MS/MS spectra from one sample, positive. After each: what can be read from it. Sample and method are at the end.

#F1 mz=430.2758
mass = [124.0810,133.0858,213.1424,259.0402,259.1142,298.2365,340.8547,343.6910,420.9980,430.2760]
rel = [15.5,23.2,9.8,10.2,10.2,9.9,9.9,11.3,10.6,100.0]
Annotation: Neutral losses: C5H8O4 to 298.2365. It comes off at 4.1 min.

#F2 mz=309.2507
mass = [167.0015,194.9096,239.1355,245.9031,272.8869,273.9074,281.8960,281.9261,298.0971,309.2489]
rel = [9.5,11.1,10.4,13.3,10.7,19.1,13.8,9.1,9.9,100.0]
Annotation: Ion formula probably C16H34N2NaO2+. Another ion of the same compound would help confirm this. It comes off at 4.5 min.

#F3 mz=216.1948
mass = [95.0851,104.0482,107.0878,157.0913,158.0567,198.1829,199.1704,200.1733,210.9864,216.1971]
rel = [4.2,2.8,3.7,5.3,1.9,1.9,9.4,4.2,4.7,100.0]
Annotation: Ion formula probably C12H26NO2+. It comes off at 4.6 min.

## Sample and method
Source: Homo sapiens
Mass spectrometer: maXis
Extract: ethanol-water 1:1
Method: C18 reverse phase, ESI positive, maXis
Material: facial skin swab
Clinical group: healthy
Project: Shiseido skin samples
